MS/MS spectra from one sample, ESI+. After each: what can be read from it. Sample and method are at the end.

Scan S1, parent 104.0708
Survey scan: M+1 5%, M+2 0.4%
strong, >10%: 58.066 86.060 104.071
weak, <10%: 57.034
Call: Likely 3-aminoisobutanoic acid, CC(CN)C(=O)O (C4H9NO2, [M+H]+). Observed at 6.6 min. Energy setting: 35.
Possible structures for C4H9NO2 [M+H]+ (probability): 3-aminoisobutanoic acid, CC(CN)C(=O)O, p=0.70 | something else, p=0.30
Fragment ions: m/z 58.066 C3H8N+ loss of CH2O2 | m/z 86.060 C4H8NO+ loss of H2O | m/z 104.071 C4H10NO2+ (precursor)

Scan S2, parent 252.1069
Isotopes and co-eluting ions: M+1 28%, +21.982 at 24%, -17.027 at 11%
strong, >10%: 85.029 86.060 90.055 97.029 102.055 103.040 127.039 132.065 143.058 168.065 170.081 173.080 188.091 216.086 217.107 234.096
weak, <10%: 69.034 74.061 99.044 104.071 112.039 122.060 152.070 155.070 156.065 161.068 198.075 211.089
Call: Neutral losses: 2 H2O to 216.086, CH2O2 + H2O to 188.091, C6H10O5 to 90.055. Low-mass fragments fit 132.065 C5H10NO3+, 112.039 C5H6NO2+, 104.071 C4H10NO2+, 103.040 C4H7O3+, 102.055 C4H8NO2+, 97.029 C5H5O2+, 90.055 C3H8NO2+, 86.060 C4H8NO+, 85.029 C4H5O2+, 74.061 C3H8NO+, 69.034 C4H5O+. Observed at 6.6 min. Energy setting: 35.

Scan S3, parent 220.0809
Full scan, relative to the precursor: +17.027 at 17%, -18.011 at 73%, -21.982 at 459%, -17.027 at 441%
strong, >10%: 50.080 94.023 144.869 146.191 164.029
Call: Ion formula C8H14NO6+; adduct and structure open. A better scan would help confirm this. Much of the strong signal is not assigned to this ion. Observed at 6.6 min. Energy setting: 35.

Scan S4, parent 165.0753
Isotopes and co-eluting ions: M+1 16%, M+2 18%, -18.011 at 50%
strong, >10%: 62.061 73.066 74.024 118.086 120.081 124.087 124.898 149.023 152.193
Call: Low-mass fragments fit 73.066 C4H9O+, 62.061 C2H8NO+. Observed at 6.7 min. Energy setting: 35.

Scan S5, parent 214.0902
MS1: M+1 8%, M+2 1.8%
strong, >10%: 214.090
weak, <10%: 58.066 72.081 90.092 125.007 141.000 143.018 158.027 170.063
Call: Best ion formula, uncertain: C7H18NO4S+. The selected precursor is its M+2 isotope peak. Observed at 6.7 min. Energy setting: 35.

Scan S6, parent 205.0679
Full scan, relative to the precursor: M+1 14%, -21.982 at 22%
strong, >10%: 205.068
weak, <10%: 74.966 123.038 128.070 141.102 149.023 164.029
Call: Best ion formula, uncertain: C6H14NaO6+. This ion alone may not settle the call. Observed at 6.7 min. Energy setting: 35.

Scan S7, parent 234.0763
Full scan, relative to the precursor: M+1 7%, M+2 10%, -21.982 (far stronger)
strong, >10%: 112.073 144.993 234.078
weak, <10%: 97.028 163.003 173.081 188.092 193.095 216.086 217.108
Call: [M+Na]+ of C7H17NO4S; best candidate, uncertain: C[N+](C)(CCO)CCCS(=O)(=O)[O-]. Likely class: Organic sulfonic acids and derivatives. Observed at 6.8 min. Energy setting: 35.
Possible structures for C7H17NO4S [M+Na]+ (probability): C[N+](C)(CCO)CCCS(=O)(=O)[O-], p=0.53 | something else, p=0.47
Fragment ions: m/z 112.073 C4H11NNaO+ | m/z 144.993 C3H6NaO3S+ loss of C4H11NO | m/z 234.078 C7H17NNaO4S+ (precursor)

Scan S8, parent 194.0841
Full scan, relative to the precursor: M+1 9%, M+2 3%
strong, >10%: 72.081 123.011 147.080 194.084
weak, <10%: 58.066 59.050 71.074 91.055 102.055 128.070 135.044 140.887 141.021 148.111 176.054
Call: Best ion formula, uncertain: C7H16NO3S+. Observed at 6.8 min. Energy setting: 35.
Fragment ions: m/z 72.081 C4H10N+ | m/z 102.055 C4H8NO2+ loss of C3H8OS | m/z 123.011 C3H7O3S+ loss of C4H9N | m/z 194.084 C7H16NO3S+ (precursor)

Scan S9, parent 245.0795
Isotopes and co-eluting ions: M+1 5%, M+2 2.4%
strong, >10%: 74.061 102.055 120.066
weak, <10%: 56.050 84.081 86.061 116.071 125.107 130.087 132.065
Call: Tentative formulas, best first: C6H17N2O6S+ (85% of fragment height). Low-mass fragments fit 120.066 C4H10NO3+, 102.055 C4H8NO2+, 74.061 C3H8NO+. Observed at 6.9 min. Energy setting: 35.

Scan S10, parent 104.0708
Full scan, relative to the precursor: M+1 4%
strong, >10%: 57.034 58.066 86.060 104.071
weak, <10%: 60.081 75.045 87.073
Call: [M+H]+ of C4H9NO2; best candidate, uncertain: 3-aminoisobutanoic acid, CC(CN)C(=O)O. Observed at 6.9 min. Energy setting: 35.
Possible structures for C4H9NO2 [M+H]+ (probability): 3-aminoisobutanoic acid, CC(CN)C(=O)O, p=0.62 | something else, p=0.38
Fragment ions: m/z 57.034 C3H5O+ loss of CH5NO | m/z 58.066 C3H8N+ loss of CH2O2 | m/z 86.060 C4H8NO+ loss of H2O | m/z 104.071 C4H10NO2+ (precursor)

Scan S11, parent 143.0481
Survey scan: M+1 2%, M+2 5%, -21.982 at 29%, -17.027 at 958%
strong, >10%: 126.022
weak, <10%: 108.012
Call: Likely Taurine, NCCS(=O)(=O)O (C2H7NO3S, [M+NH4]+). Observed at 7.0 min. Energy setting: 35.
Possible structures for C2H7NO3S [M+NH4]+ (probability): Taurine, NCCS(=O)(=O)O, p=0.78 | something else, p=0.22
Fragment ions: m/z 108.012 C2H6NO2S+ loss of H2O + NH3 | m/z 126.022 C2H8NO3S+ loss of NH3

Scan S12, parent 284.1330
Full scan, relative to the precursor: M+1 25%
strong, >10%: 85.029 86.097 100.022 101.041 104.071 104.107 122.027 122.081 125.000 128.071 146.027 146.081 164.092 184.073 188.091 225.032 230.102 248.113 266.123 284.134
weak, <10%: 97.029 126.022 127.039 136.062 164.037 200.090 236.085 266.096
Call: Neutral losses: H2O to 266.123, 2 H2O to 248.113, C6H10O5 to 122.081, C6H12O6 to 104.071. Low-mass fragments fit 146.081 C6H12NO3+, 122.081 C4H12NO3+, 104.107 C5H14NO+, 104.071 C4H10NO2+, 97.029 C5H5O2+, 86.097 C5H12N+, 85.029 C4H5O2+. Observed at 7.1 min. Energy setting: 35.

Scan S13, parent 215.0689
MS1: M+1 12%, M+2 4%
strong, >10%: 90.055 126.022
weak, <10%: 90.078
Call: Tentative formulas, best first: C5H15N2O5S+ (86% of fragment height). Low-mass fragments fit 90.055 C3H8NO2+. Observed at 7.2 min. Energy setting: 35.

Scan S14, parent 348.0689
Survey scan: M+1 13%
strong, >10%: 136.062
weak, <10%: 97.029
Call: Likely adenosine 5'-monophosphate, Nc1ncnc2c1ncn2C1OC(COP(=O)(O)O)C(O)C1O (C10H14N5O7P, [M+H]+). Likely class: Purine nucleotides. Observed at 7.2 min. Energy setting: 35.
Possible structures for C10H14N5O7P [M+H]+ (probability): adenosine 5'-monophosphate, Nc1ncnc2c1ncn2C1OC(COP(=O)(O)O)C(O)C1O, p=0.78 | 2'-Adenylic acid, Nc1ncnc2c1ncn2C1OC(CO)C(O)C1OP(=O)(O)O, p=0.04 | something else, p=0.18
Fragment ions: m/z 97.029 C5H5O2+

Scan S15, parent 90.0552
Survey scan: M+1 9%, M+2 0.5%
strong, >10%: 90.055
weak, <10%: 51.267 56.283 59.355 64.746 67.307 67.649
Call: Ion formula C3H8NO2+; adduct and structure open. A better scan would help confirm this. Observed at 7.3 min. Energy setting: 35.

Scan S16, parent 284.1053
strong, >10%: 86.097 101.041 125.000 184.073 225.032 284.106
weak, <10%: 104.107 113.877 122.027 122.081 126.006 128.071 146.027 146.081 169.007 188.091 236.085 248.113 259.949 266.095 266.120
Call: Neutral losses: H2O to 266.095, C3H9N to 225.032. Low-mass fragments fit 146.081 C6H12NO3+, 104.107 C5H14NO+, 86.097 C5H12N+. Observed at 7.3 min. Energy setting: 35.

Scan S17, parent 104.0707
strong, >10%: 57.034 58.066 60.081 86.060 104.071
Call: [M+H]+ of C4H9NO2; best candidate, uncertain: 3-aminoisobutanoic acid, CC(CN)C(=O)O. Observed at 7.3 min. Energy setting: 35.
Possible structures for C4H9NO2 [M+H]+ (probability): 3-aminoisobutanoic acid, CC(CN)C(=O)O, p=0.62 | something else, p=0.38
Fragment ions: m/z 57.034 C3H5O+ loss of CH5NO | m/z 58.066 C3H8N+ loss of CH2O2 | m/z 60.081 C3H10N+ loss of CO2 | m/z 86.060 C4H8NO+ loss of H2O | m/z 104.071 C4H10NO2+ (precursor)

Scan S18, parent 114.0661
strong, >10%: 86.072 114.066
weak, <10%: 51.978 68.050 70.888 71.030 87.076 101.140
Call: Likely formula C4H7N3O ([M+H]+, ion C4H8N3O+). Observed at 7.3 min. Energy setting: 35.

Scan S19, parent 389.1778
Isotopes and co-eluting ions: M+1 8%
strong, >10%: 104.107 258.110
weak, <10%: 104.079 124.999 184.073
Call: Tentative formulas, best first: C17H26N4NaO5+ (85% of fragment height). Low-mass fragments fit 104.107 C5H14NO+. Observed at 7.4 min. Energy setting: 35.

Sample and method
Organism or sample type: Mus musculus
Acquired on: Thermo Q Exactive Orbitrap
Health: diabetic pregnancy (hyperglycemic)
Material: fetal heart
Treatment: 13C-glucose infusion of dam for 3 hours
Time: embryonic day 12
Genotype: Akita diabetic dam
Sample: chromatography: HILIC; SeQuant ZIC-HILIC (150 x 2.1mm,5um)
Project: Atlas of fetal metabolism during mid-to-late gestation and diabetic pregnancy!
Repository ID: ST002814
